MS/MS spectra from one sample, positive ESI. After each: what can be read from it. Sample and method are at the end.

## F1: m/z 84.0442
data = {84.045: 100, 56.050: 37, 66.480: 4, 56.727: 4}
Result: Ion C4H6NO+, likely [M+H]+ of C4H5NO; structure open. This scan alone may not settle the call. (p = 0.80) The spectrum may be mixed. Retention 308 s. Energy setting: 53.
Peak formulas, by exact mass: 56.050 C3H6N+ (CO lost); 84.045 precursor
Possible structures for C4H5NO [M+H]+ (probability): 5% 3-methylideneazetidin-2-one, C=C1CNC1=O; 3% allyl isocyanate, C=CCN=C=O; 3% 3-ethenylaziridin-2-one, C=CC1NC1=O; 89% none of these

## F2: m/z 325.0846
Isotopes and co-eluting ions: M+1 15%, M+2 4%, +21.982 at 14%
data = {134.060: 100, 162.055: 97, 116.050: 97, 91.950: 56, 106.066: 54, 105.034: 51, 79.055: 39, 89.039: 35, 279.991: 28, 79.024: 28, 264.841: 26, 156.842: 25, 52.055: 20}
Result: Ranked ion formulas (unconfirmed): C14H17N2O5S+ 0.72; C17H14ClN4O+ 0.28. The first would be C14H16N2O5S as [M+H]+. Under C14H17N2O5S+: fragment formulas: 162.055 C9H8NO2+, 134.060 C8H8NO+, 116.050 C8H6N+, 106.066 C7H8N+, 105.034 C7H5O+, 89.039 C7H5+, 79.055 C6H7+. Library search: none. Retention 305 s. Energy setting: 53.

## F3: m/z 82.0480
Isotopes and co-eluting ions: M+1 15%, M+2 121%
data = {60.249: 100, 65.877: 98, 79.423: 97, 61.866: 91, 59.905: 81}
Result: The ion is C4H5N2+. The selected precursor is its M+1 isotope peak. Retention 311 s. Energy setting: 53.

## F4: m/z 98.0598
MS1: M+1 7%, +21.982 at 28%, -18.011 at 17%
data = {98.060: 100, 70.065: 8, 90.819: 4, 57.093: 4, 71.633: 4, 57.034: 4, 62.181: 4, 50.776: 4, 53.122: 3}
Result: The ion is C5H8NO+. Retention 308 s. Energy setting: 53.

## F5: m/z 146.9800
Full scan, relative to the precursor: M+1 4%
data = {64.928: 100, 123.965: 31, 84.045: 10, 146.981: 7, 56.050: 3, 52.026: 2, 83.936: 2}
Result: Likely inorganic or metal-containing ion. (p = 0.80). Retention 310 s. Energy setting: 53.

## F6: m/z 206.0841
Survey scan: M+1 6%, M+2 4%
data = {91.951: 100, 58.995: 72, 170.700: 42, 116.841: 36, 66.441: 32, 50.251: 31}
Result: Best ion formula, uncertain: C8H16NO3S+. This scan alone may not settle the call. Some main peaks are unassigned, so the spectrum may be mixed. Retention 315 s. Energy setting: 53.

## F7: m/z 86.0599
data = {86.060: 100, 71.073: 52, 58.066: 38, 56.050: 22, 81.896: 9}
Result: Ion C4H8NO+, likely [M+H]+ of C4H7NO; structure open. The spectrum may be mixed. Retention 311 s. Energy setting: 53.

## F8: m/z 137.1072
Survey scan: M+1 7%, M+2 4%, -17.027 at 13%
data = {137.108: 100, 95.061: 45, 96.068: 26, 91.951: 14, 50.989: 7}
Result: Ion C8H13N2+, likely [M+H]+ of C8H12N2; structure open. (p = 0.84). Retention 318 s. Energy setting: 53.
Peak formulas, by exact mass: 95.061 C5H7N2+ (C3H6 lost); 137.108 precursor

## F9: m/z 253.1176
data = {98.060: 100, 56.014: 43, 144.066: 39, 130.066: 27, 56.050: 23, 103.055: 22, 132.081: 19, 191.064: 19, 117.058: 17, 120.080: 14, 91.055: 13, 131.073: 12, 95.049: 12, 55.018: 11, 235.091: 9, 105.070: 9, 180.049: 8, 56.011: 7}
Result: Best ion formula, uncertain: C12H17N2O4+. (p = 0.87) The spectrum may be mixed. Retention 311 s. Energy setting: 53.
Peak formulas, by exact mass: 55.018 C3H3O+ (C9H14N2O3 lost); 56.014 C2H2NO+ (C10H15NO3 lost); 56.050 C3H6N+ (C9H11NO4 lost); 91.055 C7H7+ (C5H10N2O4 lost); 95.049 C6H7O+ (C6H10N2O3 lost); 98.060 C5H8NO+ (C7H9NO3 lost); 103.055 C8H7+ (C4H10N2O4 lost); 105.070 C8H9+ (C4H8N2O4 lost); 117.058 C8H7N+•; 120.080 C8H10N+ (C4H7NO4 lost); 130.066 C9H8N+ (C3H9NO4 lost); 131.073 C9H9N+•; 132.081 C9H10N+ (C3H7NO4 lost); 144.066 C6H10NO3+ (C6H7NO lost)

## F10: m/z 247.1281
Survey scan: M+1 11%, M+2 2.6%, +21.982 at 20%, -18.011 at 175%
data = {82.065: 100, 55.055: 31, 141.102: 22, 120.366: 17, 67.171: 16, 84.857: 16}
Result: Best ion formula, uncertain: C10H19N2O5+. Likely class: Carboxylic acids and derivatives. (p = 0.85). Retention 308 s. Energy setting: 53.
Peak formulas, by exact mass: 55.055 C4H7+ (C6H12N2O5 lost); 82.065 C5H8N+ (C5H11NO5 lost); 141.102 C7H13N2O+ (C3H6O4 lost)

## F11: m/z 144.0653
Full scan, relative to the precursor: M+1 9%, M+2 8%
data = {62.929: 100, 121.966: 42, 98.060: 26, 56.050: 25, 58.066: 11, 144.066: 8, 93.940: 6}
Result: Best ion formula, uncertain: C6H10NO3+. Some main peaks are unassigned, so the spectrum may be mixed. Retention 318 s. Energy setting: 53.

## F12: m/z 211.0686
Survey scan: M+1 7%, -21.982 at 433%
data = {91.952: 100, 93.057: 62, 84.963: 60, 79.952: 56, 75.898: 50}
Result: The ion is C7H12N2NaO4+. Another ion of the same compound would help confirm this. Some main peaks are unassigned, so the spectrum may be mixed. Retention 305 s. Energy setting: 53.

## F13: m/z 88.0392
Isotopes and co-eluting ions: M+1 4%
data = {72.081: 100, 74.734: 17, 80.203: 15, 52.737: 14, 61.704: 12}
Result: Best ion formula, uncertain: C3H6NO2+. This scan alone may not settle the call. Some main peaks are unassigned, so the spectrum may be mixed. Retention 311 s. Energy setting: 53.

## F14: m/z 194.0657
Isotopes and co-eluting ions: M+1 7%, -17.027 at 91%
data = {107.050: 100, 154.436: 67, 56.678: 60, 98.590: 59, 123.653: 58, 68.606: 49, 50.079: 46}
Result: The ion is C6H12NO6+. Another ion of the same compound would help confirm this. Some main peaks are unassigned, so the spectrum may be mixed. Retention 317 s. Energy setting: 53.

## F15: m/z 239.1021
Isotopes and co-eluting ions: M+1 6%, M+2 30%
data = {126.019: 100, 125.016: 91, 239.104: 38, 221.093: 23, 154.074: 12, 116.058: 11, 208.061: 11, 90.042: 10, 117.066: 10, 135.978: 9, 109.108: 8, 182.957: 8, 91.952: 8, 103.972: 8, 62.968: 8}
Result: The ion is C13H17ClNO+. The selected precursor is its M+1 isotope peak. Retention 304 s. Energy setting: 53.

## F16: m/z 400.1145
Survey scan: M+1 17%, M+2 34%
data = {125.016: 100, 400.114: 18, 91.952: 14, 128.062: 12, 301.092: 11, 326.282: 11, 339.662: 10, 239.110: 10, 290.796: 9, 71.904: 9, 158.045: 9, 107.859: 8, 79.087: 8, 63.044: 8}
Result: Ranked ion formulas (unconfirmed): C18H23ClNO7+ 0.30. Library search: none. Retention 315 s. Energy setting: 53.

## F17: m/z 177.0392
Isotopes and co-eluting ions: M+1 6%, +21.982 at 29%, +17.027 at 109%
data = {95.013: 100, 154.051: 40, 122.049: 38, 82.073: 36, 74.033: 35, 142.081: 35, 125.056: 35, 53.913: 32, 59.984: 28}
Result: Ion C6H9O6+, likely [M+H]+ of C6H8O6; structure open. Some main peaks are unassigned, so the spectrum may be mixed. Retention 318 s. Energy setting: 53.

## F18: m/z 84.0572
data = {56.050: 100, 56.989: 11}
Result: Best ion formula, uncertain: C3H6N3+. The spectrum may be mixed. Retention 307 s. Energy setting: 53.

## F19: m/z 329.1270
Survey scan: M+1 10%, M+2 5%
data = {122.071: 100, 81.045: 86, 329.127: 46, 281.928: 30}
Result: Best ion formula, uncertain: C13H21N4O4S+. (p = 0.53). Retention 318 s. Energy setting: 53.
Peak formulas, by exact mass: 81.045 C4H5N2+; 122.071 C6H8N3+; 329.127 precursor

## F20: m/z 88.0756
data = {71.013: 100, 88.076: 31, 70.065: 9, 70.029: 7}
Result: The ion is C4H10NO+. This scan alone may not settle the call. Some main peaks are unassigned, so the spectrum may be mixed. The spectrum may be mixed. Retention 318 s. Energy setting: 53.

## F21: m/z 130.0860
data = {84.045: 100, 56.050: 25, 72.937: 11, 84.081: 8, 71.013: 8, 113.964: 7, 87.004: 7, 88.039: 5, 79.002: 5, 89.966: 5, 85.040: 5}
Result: Tentatively Pipecolic acid, O=C(O)C1CCCCN1 (C6H11NO2, [M+H]+). Likely class: Carboxylic acids and derivatives. (p = 0.62) The spectrum may be mixed. Retention 314 s. Energy setting: 53.
Peak formulas, by exact mass: 56.050 C3H6N+ (C3H6O2 lost); 71.013 C3H3O2+ (C3H9N lost); 84.045 C4H6NO+ (C2H6O lost); 84.081 C5H10N+ (CH2O2 lost); 88.039 C3H6NO2+ (C3H6 lost)
Possible structures for C6H11NO2 [M+H]+ (probability): 62% Pipecolic acid, O=C(O)C1CCCCN1; 38% none of these

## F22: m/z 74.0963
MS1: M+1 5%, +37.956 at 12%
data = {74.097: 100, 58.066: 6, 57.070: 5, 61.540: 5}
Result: Ion C4H12N+, likely [M+H]+ of C4H11N; structure open. (p = 0.93). Retention 314 s. Energy setting: 53.
Peak formulas, by exact mass: 57.070 C4H9+ (NH3 lost); 58.066 C3H8N+ (CH4 lost); 74.097 precursor
Possible structures for C4H11N [M+H]+ (probability): 18% N-Butylamine, CCCCN; 17% Diethylamine, CCNCC; 14% Sec-Butylamine, CCC(C)N; 3% Isobutylamine, CC(C)CN; 3% N,N-Dimethylethylamine, CCN(C)C; 45% none of these

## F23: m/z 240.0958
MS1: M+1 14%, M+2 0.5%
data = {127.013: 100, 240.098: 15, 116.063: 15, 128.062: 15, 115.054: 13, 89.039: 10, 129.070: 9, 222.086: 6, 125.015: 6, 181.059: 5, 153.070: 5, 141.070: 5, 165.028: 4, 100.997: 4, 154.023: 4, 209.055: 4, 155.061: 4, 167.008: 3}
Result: The ion is C13H17ClNO+. The selected precursor is its M+2 isotope peak. Retention 314 s. Energy setting: 53.

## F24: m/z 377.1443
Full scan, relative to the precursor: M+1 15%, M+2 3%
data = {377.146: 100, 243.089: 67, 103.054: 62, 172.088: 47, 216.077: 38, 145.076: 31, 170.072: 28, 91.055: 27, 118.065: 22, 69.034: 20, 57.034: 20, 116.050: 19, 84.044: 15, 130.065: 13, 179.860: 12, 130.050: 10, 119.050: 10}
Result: [M+H]+ of C17H20N4O6, probably Riboflavin, Cc1cc2nc3c(=O)[nH]c(=O)nc-3n(CC(O)C(O)C(O)CO)c2cc1C. Likely class: Pteridines and derivatives. (p = 0.86). Retention 314 s. Energy setting: 53.
Peak formulas, by exact mass: 57.034 C3H5O+; 69.034 C4H5O+; 84.044 C4H6NO+; 91.055 C7H7+; 103.054 C8H7+; 116.050 C8H6N+; 118.065 C8H8N+; 119.050 C8H7O+; 130.050 C5H8NO3+; 130.065 C9H8N+; 145.076 C9H9N2+; 170.072 C10H8N3+; 172.088 C10H10N3+; 216.077 C11H10N3O2+ (C6H11NO4 lost); 243.089 C12H11N4O2+ from *n1c2nc(=O)[nH]c(=O)c-2nc2cc(C)c(C)cc21; 377.146 precursor
Possible structures for C17H20N4O6 [M+H]+ (probability): 86% Riboflavin, Cc1cc2nc3c(=O)[nH]c(=O)nc-3n(CC(O)C(O)C(O)CO)c2cc1C; 14% none of these

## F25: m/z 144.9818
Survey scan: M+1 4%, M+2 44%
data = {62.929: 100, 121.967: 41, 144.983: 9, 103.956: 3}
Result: Likely inorganic or metal-containing ion. (p = 0.80). Retention 317 s. Energy setting: 53.

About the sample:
Sample origin: Rattus norvegicus
MS platform: Thermo Q Exactive Orbitrap
Health: control (group housed)
Treatment: vehicle (saline)
Time: 3 weeks treatment
Material: serum
Run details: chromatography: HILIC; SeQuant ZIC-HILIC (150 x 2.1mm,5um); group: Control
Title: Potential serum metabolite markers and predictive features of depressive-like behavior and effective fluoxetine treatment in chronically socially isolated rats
